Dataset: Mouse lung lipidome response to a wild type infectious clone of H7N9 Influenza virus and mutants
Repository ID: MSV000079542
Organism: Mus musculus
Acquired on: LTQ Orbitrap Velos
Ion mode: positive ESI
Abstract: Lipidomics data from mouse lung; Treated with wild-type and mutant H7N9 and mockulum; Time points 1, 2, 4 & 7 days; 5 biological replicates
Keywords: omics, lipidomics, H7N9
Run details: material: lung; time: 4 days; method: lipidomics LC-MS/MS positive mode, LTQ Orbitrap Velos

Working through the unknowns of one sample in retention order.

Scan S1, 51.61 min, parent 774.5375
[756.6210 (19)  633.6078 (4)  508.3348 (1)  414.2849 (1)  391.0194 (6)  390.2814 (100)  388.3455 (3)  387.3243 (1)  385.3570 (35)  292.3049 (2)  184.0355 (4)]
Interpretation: Ion formula C45H77NO7P+; adduct and structure open. This scan alone may not settle the call.

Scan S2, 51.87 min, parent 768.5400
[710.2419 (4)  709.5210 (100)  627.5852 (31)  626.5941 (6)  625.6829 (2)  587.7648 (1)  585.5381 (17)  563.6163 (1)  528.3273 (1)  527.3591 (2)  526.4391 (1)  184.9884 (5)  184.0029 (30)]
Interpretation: Tentative composition C43H77NO8P+. The selected precursor is its M+2 isotope peak.

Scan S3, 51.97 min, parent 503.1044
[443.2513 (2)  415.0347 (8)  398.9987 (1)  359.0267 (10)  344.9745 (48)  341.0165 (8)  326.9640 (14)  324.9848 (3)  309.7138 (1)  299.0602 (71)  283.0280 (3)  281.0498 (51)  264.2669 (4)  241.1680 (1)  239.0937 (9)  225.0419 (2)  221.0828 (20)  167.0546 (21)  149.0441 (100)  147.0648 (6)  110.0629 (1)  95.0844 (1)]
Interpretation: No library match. No confident formula. Low-mass fragments fit 149.0441 C5H9O5+, 147.0648 C6H11O4+.

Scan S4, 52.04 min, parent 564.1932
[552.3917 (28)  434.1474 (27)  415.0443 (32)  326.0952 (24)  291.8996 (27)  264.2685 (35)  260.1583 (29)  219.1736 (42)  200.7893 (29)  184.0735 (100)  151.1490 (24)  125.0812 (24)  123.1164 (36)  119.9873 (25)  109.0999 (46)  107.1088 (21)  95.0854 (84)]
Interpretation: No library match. No confident formula. Low-mass fragments fit 125.0812 C5H9N4+, 123.1164 C9H15+, 95.0854 C7H11+.

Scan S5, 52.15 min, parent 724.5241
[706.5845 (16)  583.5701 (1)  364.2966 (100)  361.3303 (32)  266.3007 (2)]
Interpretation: Probably PE 36:3, C41H76NO8P, as [M+H-H2O]+. This scan alone may not settle the call. (p = 0.76)

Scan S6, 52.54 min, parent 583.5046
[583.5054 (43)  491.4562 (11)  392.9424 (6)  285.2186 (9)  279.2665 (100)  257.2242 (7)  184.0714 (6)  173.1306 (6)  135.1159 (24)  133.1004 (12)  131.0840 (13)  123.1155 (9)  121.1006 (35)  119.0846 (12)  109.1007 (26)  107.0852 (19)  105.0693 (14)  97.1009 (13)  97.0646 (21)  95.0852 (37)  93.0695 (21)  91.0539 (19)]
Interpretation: Tentative composition C39H67O3+. (p = 0.51)

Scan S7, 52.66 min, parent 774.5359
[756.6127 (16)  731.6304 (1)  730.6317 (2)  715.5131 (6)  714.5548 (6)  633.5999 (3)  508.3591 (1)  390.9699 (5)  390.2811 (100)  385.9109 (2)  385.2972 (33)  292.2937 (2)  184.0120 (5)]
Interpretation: Ion formula C45H77NO7P+; adduct and structure open. This scan alone may not settle the call.

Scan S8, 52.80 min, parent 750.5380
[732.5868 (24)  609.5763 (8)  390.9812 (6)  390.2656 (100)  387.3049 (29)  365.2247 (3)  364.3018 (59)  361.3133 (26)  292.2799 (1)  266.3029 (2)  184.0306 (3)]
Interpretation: Ion formula C43H77NO7P+; adduct and structure open. Likely class: Glycerophospholipids. This scan alone may not settle the call. (p = 0.98)

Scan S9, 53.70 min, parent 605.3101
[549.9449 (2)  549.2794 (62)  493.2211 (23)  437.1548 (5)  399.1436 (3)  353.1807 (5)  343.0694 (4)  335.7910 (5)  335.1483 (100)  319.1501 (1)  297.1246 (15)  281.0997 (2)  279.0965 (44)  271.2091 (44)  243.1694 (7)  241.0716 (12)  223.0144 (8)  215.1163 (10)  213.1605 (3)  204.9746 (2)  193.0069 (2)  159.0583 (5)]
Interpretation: Ion formula C33H51O6P2+; adduct and structure open. This scan alone may not settle the call.

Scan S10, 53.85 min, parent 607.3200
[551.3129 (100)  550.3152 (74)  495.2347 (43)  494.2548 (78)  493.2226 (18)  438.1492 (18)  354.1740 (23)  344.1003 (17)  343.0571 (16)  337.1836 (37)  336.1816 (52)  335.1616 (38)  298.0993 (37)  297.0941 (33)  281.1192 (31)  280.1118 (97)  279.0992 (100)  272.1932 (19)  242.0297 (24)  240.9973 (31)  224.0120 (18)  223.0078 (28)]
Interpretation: Tentative composition C33H51O6P2+. The selected precursor is its M+2 isotope peak.

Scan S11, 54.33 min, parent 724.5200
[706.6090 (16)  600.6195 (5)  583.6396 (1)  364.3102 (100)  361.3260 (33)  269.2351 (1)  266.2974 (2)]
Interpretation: Ion formula C41H75NO7P+; adduct and structure open. Likely class: Glycerophospholipids. This scan alone may not settle the call. (p = 0.98)

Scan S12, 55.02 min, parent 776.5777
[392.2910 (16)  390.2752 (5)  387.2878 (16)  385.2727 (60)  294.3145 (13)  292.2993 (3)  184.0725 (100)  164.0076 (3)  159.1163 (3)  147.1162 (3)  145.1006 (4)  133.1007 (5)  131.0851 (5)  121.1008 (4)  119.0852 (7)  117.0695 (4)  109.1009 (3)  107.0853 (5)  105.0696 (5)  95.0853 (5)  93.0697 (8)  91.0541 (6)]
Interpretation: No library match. No confident formula. Low-mass fragments fit 131.0851 C10H11+, 119.0852 C9H11+, 95.0853 C7H11+, 93.0697 C7H9+, 91.0541 C7H7+.

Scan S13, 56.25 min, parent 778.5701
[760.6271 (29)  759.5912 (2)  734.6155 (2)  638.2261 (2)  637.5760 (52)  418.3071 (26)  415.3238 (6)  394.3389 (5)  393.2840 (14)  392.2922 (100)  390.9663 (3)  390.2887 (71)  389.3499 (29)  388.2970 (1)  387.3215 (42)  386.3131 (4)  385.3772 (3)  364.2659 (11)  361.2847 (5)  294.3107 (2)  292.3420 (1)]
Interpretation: Tentative composition C45H81NO7P+. Likely class: Glycerophospholipids. (p = 0.73)

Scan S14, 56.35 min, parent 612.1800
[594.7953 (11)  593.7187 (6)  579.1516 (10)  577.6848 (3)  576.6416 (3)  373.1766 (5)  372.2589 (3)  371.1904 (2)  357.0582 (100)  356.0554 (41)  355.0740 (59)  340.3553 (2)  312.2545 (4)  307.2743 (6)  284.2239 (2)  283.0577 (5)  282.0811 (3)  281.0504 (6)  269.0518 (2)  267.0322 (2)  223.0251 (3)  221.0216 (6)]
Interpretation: Reads as siloxane background ion. This scan alone may not settle the call. (p = 0.93)

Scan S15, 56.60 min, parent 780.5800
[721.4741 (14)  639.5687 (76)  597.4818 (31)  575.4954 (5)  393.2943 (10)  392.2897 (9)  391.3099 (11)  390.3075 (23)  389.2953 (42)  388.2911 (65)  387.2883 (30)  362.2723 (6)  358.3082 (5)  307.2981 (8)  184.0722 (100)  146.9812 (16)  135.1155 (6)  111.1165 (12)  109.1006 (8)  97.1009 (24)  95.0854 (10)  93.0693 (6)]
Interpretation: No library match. No confident formula. Low-mass fragments fit 111.1165 C8H15+, 109.1006 C8H13+, 97.1009 C7H13+, 95.0854 C7H11+, 93.0693 C7H9+.

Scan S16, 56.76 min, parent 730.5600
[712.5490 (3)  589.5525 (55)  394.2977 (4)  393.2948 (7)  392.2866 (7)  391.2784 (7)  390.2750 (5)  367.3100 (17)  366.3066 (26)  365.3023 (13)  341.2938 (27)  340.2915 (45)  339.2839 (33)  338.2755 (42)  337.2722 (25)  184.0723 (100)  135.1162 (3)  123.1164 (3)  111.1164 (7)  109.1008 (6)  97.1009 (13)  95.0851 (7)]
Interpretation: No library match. No confident formula. Low-mass fragments fit 111.1164 C8H15+, 109.1008 C8H13+, 97.1009 C7H13+, 95.0851 C7H11+.

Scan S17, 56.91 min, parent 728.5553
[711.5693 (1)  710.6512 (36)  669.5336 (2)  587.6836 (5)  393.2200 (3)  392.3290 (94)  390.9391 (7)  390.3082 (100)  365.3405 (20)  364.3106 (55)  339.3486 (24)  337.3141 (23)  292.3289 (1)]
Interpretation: Tentative composition C41H79NO7P+. Likely class: Glycerophospholipids. This scan alone may not settle the call. (p = 0.77)

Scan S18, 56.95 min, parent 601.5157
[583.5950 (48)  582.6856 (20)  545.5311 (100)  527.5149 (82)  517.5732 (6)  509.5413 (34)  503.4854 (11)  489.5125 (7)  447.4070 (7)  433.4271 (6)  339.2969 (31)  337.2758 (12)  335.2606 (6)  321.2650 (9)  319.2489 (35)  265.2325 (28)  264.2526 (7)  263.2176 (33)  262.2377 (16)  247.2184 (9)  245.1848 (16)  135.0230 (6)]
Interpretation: Tentative composition C39H69O4+. This scan alone may not settle the call. Much of the strong signal is not assigned to this ion.

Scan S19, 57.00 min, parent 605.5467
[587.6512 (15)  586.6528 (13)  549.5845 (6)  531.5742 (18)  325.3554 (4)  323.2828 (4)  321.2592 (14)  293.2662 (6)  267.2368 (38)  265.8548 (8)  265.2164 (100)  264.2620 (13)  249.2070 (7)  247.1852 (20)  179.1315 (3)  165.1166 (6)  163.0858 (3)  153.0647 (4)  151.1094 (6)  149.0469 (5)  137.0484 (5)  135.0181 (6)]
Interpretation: Ion formula C39H73O4+; adduct and structure open. This scan alone may not settle the call.

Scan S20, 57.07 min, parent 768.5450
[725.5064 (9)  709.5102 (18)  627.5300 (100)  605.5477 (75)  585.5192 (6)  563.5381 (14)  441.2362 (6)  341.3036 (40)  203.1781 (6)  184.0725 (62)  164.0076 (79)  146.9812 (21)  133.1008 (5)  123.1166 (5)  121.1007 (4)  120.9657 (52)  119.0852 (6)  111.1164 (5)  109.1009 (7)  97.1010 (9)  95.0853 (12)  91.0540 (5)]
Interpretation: Tentative composition C41H80NNaO8P+. The call may need more than this one scan. (p = 0.67)

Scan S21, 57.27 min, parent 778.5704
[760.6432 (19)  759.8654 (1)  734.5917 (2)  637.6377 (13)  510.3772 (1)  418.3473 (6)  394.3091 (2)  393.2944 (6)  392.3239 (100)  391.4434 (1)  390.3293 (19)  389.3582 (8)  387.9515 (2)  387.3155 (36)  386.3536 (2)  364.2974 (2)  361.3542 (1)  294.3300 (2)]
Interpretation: Ion formula C45H81NO7P+; adduct and structure open. This scan alone may not settle the call.

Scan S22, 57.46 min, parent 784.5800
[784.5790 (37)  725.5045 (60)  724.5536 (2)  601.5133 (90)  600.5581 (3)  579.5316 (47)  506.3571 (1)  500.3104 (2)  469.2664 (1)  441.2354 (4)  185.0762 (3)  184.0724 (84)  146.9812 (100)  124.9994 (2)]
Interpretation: Tentative composition C42H84NNaO8P+. Likely class: Glycerophospholipids. (p = 0.63)
